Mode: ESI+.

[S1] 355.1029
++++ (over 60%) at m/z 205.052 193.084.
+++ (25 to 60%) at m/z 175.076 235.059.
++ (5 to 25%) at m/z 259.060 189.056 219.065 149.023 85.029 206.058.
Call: No formula scored well. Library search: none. RT = 302 s

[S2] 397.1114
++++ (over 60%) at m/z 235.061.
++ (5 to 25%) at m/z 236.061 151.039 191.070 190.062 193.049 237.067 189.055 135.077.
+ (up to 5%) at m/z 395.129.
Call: Likely formula C18H20O10 ([M+H]+, ion C18H21O10+). RT = 288 s

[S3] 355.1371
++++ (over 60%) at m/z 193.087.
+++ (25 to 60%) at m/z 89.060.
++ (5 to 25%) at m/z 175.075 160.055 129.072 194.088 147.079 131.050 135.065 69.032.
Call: Likely formula C17H22O8 ([M+H]+, ion C17H23O8+). RT = 291 s

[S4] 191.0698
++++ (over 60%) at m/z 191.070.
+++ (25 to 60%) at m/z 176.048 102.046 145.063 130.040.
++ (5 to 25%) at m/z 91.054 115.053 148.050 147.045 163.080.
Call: The ion is C11H11O3+. A better scan would help confirm this. RT = 258 s

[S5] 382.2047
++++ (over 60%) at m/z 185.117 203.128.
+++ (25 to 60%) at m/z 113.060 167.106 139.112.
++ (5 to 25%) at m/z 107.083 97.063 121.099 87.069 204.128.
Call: Likely formula C16H28O9 ([M+NH4]+, ion C16H32NO9+). A better scan would help confirm this. (p = 0.74). RT = 263 s.
Assigned peaks: m/z 203.128 C10H19O4+ | m/z 185.117 C10H17O3+ | m/z 167.106 C10H15O2+ | m/z 139.112 C9H15O+ | m/z 113.060 C6H9O2+

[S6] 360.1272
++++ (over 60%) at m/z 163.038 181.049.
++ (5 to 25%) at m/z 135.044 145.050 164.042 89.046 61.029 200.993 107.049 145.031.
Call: [M+NH4]+ of C15H18O9; a weak lead is Caffeic acid 3-glucoside, O=C(O)C=Cc1ccc(O)c(OC2OC(CO)C(O)C(O)C2O)c1 or something close to it. A better scan would help confirm this. (p = 0.55). RT = 285 s.
Ranked candidates for C15H18O9 [M+NH4]+: Caffeic acid hexoside, O=C(C=Cc1ccc(O)c(O)c1)OC1OC(CO)C(O)C(O)C1O 26% | Glucocaffeic acid, O=C(O)C=Cc1ccc(OC2OC(CO)C(O)C(O)C2O)c(O)c1 16% | Caffeic acid 3-glucoside, O=C(O)C=Cc1ccc(O)c(OC2OC(CO)C(O)C(O)C2O)c1 15% | not listed 43%
Assigned peaks: m/z 181.049 C9H9O4+ | m/z 163.038 C9H7O3+ | m/z 145.050 C6H9O4+ | m/z 135.044 C8H7O2+ | m/z 107.049 C7H7O+

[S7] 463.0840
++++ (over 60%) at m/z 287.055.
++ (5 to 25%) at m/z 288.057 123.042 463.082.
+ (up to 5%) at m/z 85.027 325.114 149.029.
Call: Likely formula C21H18O12 ([M+H]+, ion C21H19O12+). Class: Flavonoids. A better scan would help confirm this. (p = 0.80). RT = 278 s.
Ranked candidates: Scutellarein-7-glucuronide, O=C(O)C1OC(Oc2cc3oc(-c4ccc(O)cc4)cc(=O)c3c(O)c2O)C(O)C(O)C1O as [M+H]+ 26% | O=C(O)C1OC(Oc2cc3c(O)cc(O)cc3[o+]c2-c2ccc(O)c(O)c2)C(O)C(O)C1O as [M]+ 5% | O=C(O)C1OC(Oc2cc(O)c3cc(O)c(-c4ccc(O)c(O)c4)[o+]c3c2)C(O)C(O)C1O as [M]+ 5% | Kaempferol 3-glucuronide, O=C(O)C1OC(Oc2c(-c3ccc(O)cc3)oc3cc(O)cc(O)c3c2=O)C(O)C(O)C1O as [M+H]+ 4% | not listed 60%
Assigned peaks: m/z 463.082 C21H19O12+ (precursor) | m/z 287.055 C15H11O6+

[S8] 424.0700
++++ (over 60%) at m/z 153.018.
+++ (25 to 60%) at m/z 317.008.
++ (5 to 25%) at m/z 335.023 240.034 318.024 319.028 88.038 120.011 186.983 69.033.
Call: Likely formula C18H17NO9S ([M+H]+, ion C18H18NO9S+). A better scan would help confirm this. (p = 0.88). RT = 296 s.
Assigned peaks: m/z 318.024 C14H8NO8+ | m/z 240.034 C6H10NO9+ | m/z 153.018 C7H5O4+ | m/z 120.011 C3H6NO2S+ | m/z 69.033 C4H5O+

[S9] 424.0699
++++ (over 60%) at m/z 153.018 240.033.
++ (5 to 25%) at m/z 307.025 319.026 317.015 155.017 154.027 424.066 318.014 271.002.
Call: Likely formula C18H17NO9S ([M+H]+, ion C18H18NO9S+). A better scan would help confirm this. (p = 0.89). RT = 297 s.
Assigned peaks: m/z 424.066 C18H18NO9S+ (precursor) | m/z 319.026 C15H11O6S+ | m/z 307.025 C14H11O6S+ | m/z 240.033 C10H10NO4S+ | m/z 154.027 C7H6O4+• | m/z 153.018 C7H5O4+

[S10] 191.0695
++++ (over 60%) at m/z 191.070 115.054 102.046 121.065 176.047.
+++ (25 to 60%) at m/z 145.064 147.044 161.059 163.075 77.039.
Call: Likely formula C11H10O3 ([M+H]+, ion C11H11O3+). (p = 0.90). RT = 286 s.
Assigned peaks: m/z 191.070 C11H11O3+ (precursor) | m/z 176.047 C10H8O3+• | m/z 163.075 C10H11O2+ | m/z 161.059 C10H9O2+ | m/z 147.044 C9H7O2+ | m/z 145.064 C10H9O+ | m/z 121.065 C8H9O+ | m/z 115.054 C9H7+ | m/z 102.046 C8H6+• | m/z 77.039 C6H5+

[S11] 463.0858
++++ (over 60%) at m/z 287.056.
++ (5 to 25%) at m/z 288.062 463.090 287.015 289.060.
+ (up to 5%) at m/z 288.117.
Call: The ion is C21H19O12+. RT = 276 s

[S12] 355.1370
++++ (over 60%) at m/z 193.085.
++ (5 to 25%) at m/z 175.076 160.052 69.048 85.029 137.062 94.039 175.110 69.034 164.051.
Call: Likely formula C17H22O8 ([M+H]+, ion C17H23O8+). (p = 0.86). RT = 296 s.
Assigned peaks: m/z 193.085 C11H13O3+ | m/z 160.052 C10H8O2+• | m/z 85.029 C4H5O2+ | m/z 69.034 C4H5O+

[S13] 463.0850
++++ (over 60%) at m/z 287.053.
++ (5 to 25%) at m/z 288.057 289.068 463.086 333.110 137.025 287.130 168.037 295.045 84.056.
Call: The ion is C21H19O12+. A better scan would help confirm this. RT = 265 s

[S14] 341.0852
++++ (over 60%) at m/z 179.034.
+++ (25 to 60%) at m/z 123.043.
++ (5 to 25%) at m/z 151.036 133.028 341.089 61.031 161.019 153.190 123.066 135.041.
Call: The ion is C15H17O9+. A better scan would help confirm this. (p = 0.98). RT = 257 s.
Ranked candidates for C15H16O9 [M+H]+: Esculin, O=c1ccc2cc(OC3OC(CO)C(O)C(O)C3O)c(O)cc2o1 14% | O=c1ccc2c(O)cc(OC3OC(CO)C(O)C(O)C3O)cc2o1 8% | Daphnin, O=c1ccc2ccc(OC3OC(CO)C(O)C(O)C3O)c(O)c2o1 7% | not listed 71%
Assigned peaks: m/z 341.089 C15H17O9+ (precursor) | m/z 179.034 C9H7O4+ | m/z 133.028 C8H5O2+ | m/z 123.043 C7H7O2+

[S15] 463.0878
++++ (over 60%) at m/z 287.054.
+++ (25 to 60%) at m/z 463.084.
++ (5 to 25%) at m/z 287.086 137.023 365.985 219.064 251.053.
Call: [M+H]+ of C21H19ClN2O8; a weak lead is Oxazepam glucuronide, O=C1Nc2ccc(Cl)cc2C(c2ccccc2)=NC1OC1OC(C(=O)O)C(O)C(O)C1O or something close to it. (p = 0.61). RT = 265 s.
Ranked candidates for C21H19ClN2O8 [M+H]+: Oxazepam glucuronide, O=C1Nc2ccc(Cl)cc2C(c2ccccc2)=NC1OC1OC(C(=O)O)C(O)C(O)C1O 61% | not listed 39%
Assigned peaks: m/z 463.084 C21H20ClN2O8+ (precursor) | m/z 287.086 C11H15N2O7+ | m/z 287.054 C15H11O6+ | m/z 219.064 C12H11O4+ | m/z 137.023 C7H5O3+

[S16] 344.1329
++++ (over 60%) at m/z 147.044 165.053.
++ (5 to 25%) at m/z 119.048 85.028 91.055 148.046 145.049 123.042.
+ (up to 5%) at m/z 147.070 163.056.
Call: Likely formula C15H18O8 ([M+NH4]+, ion C15H22NO8+). A better scan would help confirm this. (p = 0.92). RT = 292 s.
Ranked candidates for C15H18O8 [M+NH4]+: Coumaroyl Hexoside, O=C(C=Cc1ccc(O)cc1)OC1OC(CO)C(O)C(O)C1O 4% | O=C(O)C=Cc1ccccc1OC1OC(CO)C(O)C(O)C1O 4% | O=C(C=Cc1ccccc1O)OC1OC(CO)C(O)C(O)C1O 4% | not listed 88%
Assigned peaks: m/z 147.044 C9H7O2+ | m/z 145.049 C6H9O4+ | m/z 119.048 C8H7O+ | m/z 91.055 C7H7+ | m/z 85.028 C4H5O2+

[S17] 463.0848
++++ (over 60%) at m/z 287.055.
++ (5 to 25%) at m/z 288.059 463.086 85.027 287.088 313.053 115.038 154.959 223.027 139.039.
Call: Likely formula C21H18O12 ([M+H]+, ion C21H19O12+). Class: Flavonoids. (p = 0.86). RT = 279 s.
Ranked candidates: Scutellarein-7-glucuronide, O=C(O)C1OC(Oc2cc3oc(-c4ccc(O)cc4)cc(=O)c3c(O)c2O)C(O)C(O)C1O as [M+H]+ 29% | O=C(O)C1OC(Oc2cc3c(O)cc(O)cc3[o+]c2-c2ccc(O)c(O)c2)C(O)C(O)C1O as [M]+ 6% | O=C(O)C1OC(Oc2cc(O)c3cc(O)c(-c4ccc(O)c(O)c4)[o+]c3c2)C(O)C(O)C1O as [M]+ 6% | Kaempferol 3-glucuronide, O=C(O)C1OC(Oc2c(-c3ccc(O)cc3)oc3cc(O)cc(O)c3c2=O)C(O)C(O)C1O as [M+H]+ 5% | not listed 54%
Assigned peaks: m/z 463.086 C21H19O12+ (precursor) | m/z 287.055 C15H11O6+ | m/z 139.039 C7H7O3+ | m/z 115.038 C5H7O3+ | m/z 85.027 C4H5O2+

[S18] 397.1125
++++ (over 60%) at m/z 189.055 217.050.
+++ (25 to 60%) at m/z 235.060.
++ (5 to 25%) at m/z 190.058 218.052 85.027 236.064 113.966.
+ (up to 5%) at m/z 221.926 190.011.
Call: Losses from the precursor: C6H10O5 to 235.060, C6H12O6 to 217.050. No formula scored well. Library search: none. RT = 271 s

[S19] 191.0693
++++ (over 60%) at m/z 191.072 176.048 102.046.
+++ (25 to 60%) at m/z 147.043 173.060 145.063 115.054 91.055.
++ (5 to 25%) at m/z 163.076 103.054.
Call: Losses from the precursor: CH2O2 to 145.063. Small ions: 115.054 C9H7+, 103.054 C8H7+. No formula scored well. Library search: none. RT = 258 s

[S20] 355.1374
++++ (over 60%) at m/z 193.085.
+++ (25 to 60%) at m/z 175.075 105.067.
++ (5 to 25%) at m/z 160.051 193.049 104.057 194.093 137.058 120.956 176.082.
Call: Likely formula C17H22O8 ([M+H]+, ion C17H23O8+). (p = 0.83). RT = 295 s.
Assigned peaks: m/z 194.093 C11H14O3+• | m/z 193.085 C11H13O3+ | m/z 193.049 C10H9O4+ | m/z 175.075 C11H11O2+ | m/z 160.051 C10H8O2+•

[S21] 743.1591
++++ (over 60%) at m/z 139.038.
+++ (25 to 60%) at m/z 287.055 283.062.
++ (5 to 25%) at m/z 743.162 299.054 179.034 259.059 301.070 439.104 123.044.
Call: Best ion formula, uncertain: C35H35O16S+. A better scan would help confirm this. (p = 0.67). RT = 257 s.
Assigned peaks: m/z 743.162 C35H35O16S+ (precursor) | m/z 439.104 C20H23O9S+ | m/z 301.070 C16H13O6+ | m/z 299.054 C16H11O6+ | m/z 287.055 C15H11O6+ | m/z 283.062 C13H15O5S+ | m/z 259.059 C14H11O5+ | m/z 179.034 C9H7O4+ | m/z 139.038 C7H7O3+ | m/z 123.044 C7H7O2+

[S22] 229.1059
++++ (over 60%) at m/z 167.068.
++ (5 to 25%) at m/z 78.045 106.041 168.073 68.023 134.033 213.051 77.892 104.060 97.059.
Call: The ion is C11H17O5+. A better scan would help confirm this. Much of the strong signal is not assigned to this ion. RT = 258 s

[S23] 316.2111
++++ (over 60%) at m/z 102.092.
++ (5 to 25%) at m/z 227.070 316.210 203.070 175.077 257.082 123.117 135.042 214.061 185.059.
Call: Best ion formula, uncertain: C16H30NO5+. A better scan would help confirm this. (p = 0.80). RT = 264 s.
Assigned peaks: m/z 316.210 C16H30NO5+ (precursor) | m/z 123.117 C9H15+ | m/z 102.092 C5H12NO+

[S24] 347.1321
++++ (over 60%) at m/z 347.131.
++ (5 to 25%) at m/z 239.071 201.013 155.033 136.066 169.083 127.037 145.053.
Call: Best ion formula, uncertain: C15H23O9+. A better scan would help confirm this. RT = 271 s

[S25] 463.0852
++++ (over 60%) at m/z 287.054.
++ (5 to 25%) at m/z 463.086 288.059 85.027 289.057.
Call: The ion is C21H19O12+. Class: Flavonoids. A better scan would help confirm this. (p = 0.96). RT = 274 s.
Ranked candidates: O=C(O)C1OC(Oc2cc(O)c3cc(O)c(-c4ccc(O)c(O)c4)[o+]c3c2)C(O)C(O)C1O as [M]+ 23% | O=C(O)C1OC(Oc2cc3c(O)cc(O)cc3[o+]c2-c2ccc(O)c(O)c2)C(O)C(O)C1O as [M]+ 21% | Scutellarein-7-glucuronide, O=C(O)C1OC(Oc2cc3oc(-c4ccc(O)cc4)cc(=O)c3c(O)c2O)C(O)C(O)C1O as [M+H]+ 3% | O=C(O)C1OC(Oc2cc(-c3[o+]c4cc(O)cc(O)c4cc3O)ccc2O)C(O)C(O)C1O as [M]+ 3% | not listed 50%
Assigned peaks: m/z 463.086 C21H19O12+ (precursor) | m/z 287.054 C15H11O6+ | m/z 85.027 C4H5O2+

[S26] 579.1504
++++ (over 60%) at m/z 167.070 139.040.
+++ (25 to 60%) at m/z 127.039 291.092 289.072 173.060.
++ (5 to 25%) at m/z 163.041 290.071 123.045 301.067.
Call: Small ions: 167.070 C9H11O3+, 127.039 C6H7O3+. No formula scored well. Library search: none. RT = 304 s

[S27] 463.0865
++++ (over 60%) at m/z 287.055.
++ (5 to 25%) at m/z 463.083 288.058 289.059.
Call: Likely formula C21H18O12 ([M+H]+, ion C21H19O12+). A better scan would help confirm this. (p = 0.72). RT = 274 s.
Ranked candidates: O=C(O)C1OC(Oc2cc3c(O)cc(O)cc3[o+]c2-c2ccc(O)c(O)c2)C(O)C(O)C1O as [M]+ 17% | Scutellarein-7-glucuronide, O=C(O)C1OC(Oc2cc3oc(-c4ccc(O)cc4)cc(=O)c3c(O)c2O)C(O)C(O)C1O as [M+H]+ 13% | O=C(O)C1OC(Oc2cc(-c3[o+]c4cc(O)cc(O)c4cc3O)ccc2O)C(O)C(O)C1O as [M]+ 3% | not listed 67%
Assigned peaks: m/z 463.083 C21H19O12+ (precursor) | m/z 287.055 C15H11O6+

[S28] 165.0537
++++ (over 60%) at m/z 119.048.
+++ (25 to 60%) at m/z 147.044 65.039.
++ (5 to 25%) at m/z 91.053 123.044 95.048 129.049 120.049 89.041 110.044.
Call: The ion is C9H9O3+. Class: Cinnamic acids and derivatives. A better scan would help confirm this. (p = 0.98). RT = 294 s.
Assigned peaks: m/z 147.044 C9H7O2+ | m/z 123.044 C7H7O2+ | m/z 119.048 C8H7O+ | m/z 91.053 C7H7+ | m/z 65.039 C5H5+

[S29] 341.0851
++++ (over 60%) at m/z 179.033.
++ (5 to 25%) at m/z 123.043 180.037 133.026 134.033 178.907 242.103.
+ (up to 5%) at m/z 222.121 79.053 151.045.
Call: The ion is C15H17O9+. A better scan would help confirm this. (p = 0.97). RT = 258 s.
Ranked candidates for C15H16O9 [M+H]+: Esculin, O=c1ccc2cc(OC3OC(CO)C(O)C(O)C3O)c(O)cc2o1 14% | O=c1ccc2c(O)cc(OC3OC(CO)C(O)C(O)C3O)cc2o1 8% | Daphnin, O=c1ccc2ccc(OC3OC(CO)C(O)C(O)C3O)c(O)c2o1 7% | not listed 71%
Assigned peaks: m/z 179.033 C9H7O4+ | m/z 123.043 C7H7O2+

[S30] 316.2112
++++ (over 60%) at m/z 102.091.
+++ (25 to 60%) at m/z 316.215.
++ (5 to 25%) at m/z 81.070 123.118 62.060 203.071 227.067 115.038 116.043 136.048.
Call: Likely formula C16H29NO5 ([M+H]+, ion C16H30NO5+). A better scan would help confirm this. (p = 0.78). RT = 265 s.
Ranked candidates for C16H29NO5 [M+H]+: COC(=O)CCC(=O)OCCN1C(C)(C)CC(O)CC1(C)C 24% | not listed 76%
Assigned peaks: m/z 115.038 C5H7O3+ | m/z 102.091 C5H12NO+ | m/z 81.070 C6H9+ | m/z 62.060 C2H8NO+

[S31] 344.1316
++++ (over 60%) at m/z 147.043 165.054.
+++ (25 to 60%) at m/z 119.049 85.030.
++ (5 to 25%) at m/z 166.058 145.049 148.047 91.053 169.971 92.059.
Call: Likely formula C15H18O8 ([M+NH4]+, ion C15H22NO8+). A better scan would help confirm this. (p = 0.90). RT = 291 s.
Ranked candidates for C15H18O8 [M+NH4]+: Coumaroyl Hexoside, O=C(C=Cc1ccc(O)cc1)OC1OC(CO)C(O)C(O)C1O 4% | O=C(O)C=Cc1ccccc1OC1OC(CO)C(O)C(O)C1O 4% | O=C(C=Cc1ccccc1O)OC1OC(CO)C(O)C(O)C1O 4% | not listed 88%
Assigned peaks: m/z 165.054 C9H9O3+ | m/z 147.043 C9H7O2+ | m/z 145.049 C6H9O4+ | m/z 119.049 C8H7O+

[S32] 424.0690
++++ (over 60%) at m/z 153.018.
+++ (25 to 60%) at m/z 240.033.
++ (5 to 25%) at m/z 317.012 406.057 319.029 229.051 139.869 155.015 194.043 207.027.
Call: Likely formula C18H17NO9S ([M+H]+, ion C18H18NO9S+). A better scan would help confirm this. (p = 0.91). RT = 297 s.
Ranked candidates for C18H17NO9S [M+H]+: NC(CSc1c(C2Oc3cc(O)cc(O)c3C(=O)C2O)ccc(O)c1O)C(=O)O (in silico) 10% | NC(CSc1cc(C2Oc3cc(O)cc(O)c3C(=O)C2O)cc(O)c1O)C(=O)O (in silico) 3% | not listed 87%
Assigned peaks: m/z 406.057 C18H16NO8S+ | m/z 240.033 C6H10NO9+ | m/z 207.027 C10H7O5+ | m/z 194.043 C9H8NO4+ | m/z 155.015 C7H7O2S+ | m/z 153.018 C7H5O4+

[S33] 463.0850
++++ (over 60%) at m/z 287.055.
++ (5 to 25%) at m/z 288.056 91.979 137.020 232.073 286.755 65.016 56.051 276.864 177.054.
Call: [M+H]+ of C21H18O12; a weak lead is Scutellarein-7-glucuronide, O=C(O)C1OC(Oc2cc3oc(-c4ccc(O)cc4)cc(=O)c3c(O)c2O)C(O)C(O)C1O or something close to it. A better scan would help confirm this. (p = 0.55). RT = 266 s.
Ranked candidates: Scutellarein-7-glucuronide, O=C(O)C1OC(Oc2cc3oc(-c4ccc(O)cc4)cc(=O)c3c(O)c2O)C(O)C(O)C1O as [M+H]+ 26% | O=C(O)C1OC(Oc2cc3c(O)cc(O)cc3[o+]c2-c2ccc(O)c(O)c2)C(O)C(O)C1O as [M]+ 12% | O=C(O)C1OC(Oc2cc(O)c3cc(O)c(-c4ccc(O)c(O)c4)[o+]c3c2)C(O)C(O)C1O as [M]+ 7% | O=C(O)C1OC(Oc2cc(-c3[o+]c4cc(O)cc(O)c4cc3O)ccc2O)C(O)C(O)C1O as [M]+ 5% | Luteolin 3'-o-glucuronide, O=C(O)C1OC(Oc2cc(-c3cc(=O)c4c(O)cc(O)cc4o3)ccc2O)C(O)C(O)C1O as [M+H]+ 3% | not listed 47%
Assigned peaks: m/z 287.055 C15H11O6+ | m/z 177.054 C10H9O3+

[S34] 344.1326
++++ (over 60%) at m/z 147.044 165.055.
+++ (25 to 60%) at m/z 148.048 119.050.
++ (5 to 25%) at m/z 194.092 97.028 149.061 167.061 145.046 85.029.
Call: Likely formula C15H18O8 ([M+NH4]+, ion C15H22NO8+). A better scan would help confirm this. (p = 0.93). RT = 290 s.
Ranked candidates for C15H18O8 [M+NH4]+: O=C(O)C=Cc1ccc(OC2OC(CO)C(O)C(O)C2O)cc1 30% | Coumaroyl Hexoside, O=C(C=Cc1ccc(O)cc1)OC1OC(CO)C(O)C(O)C1O 7% | O=C(O)C=Cc1ccccc1OC1OC(CO)C(O)C(O)C1O 5% | not listed 58%
Assigned peaks: m/z 165.055 C9H9O3+ | m/z 147.044 C9H7O2+ | m/z 119.050 C8H7O+ | m/z 97.028 C5H5O2+ | m/z 85.029 C4H5O2+

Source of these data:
Species: Nepenthes x ventrata
MS platform: Bruker Daltonics maXis series
Extract: polar (methanol buffer)
Time: 72 h
Material: leaf blade
Method: concentrated injection, positive mode
Treatment: fed Drosophila melanogaster
Dataset: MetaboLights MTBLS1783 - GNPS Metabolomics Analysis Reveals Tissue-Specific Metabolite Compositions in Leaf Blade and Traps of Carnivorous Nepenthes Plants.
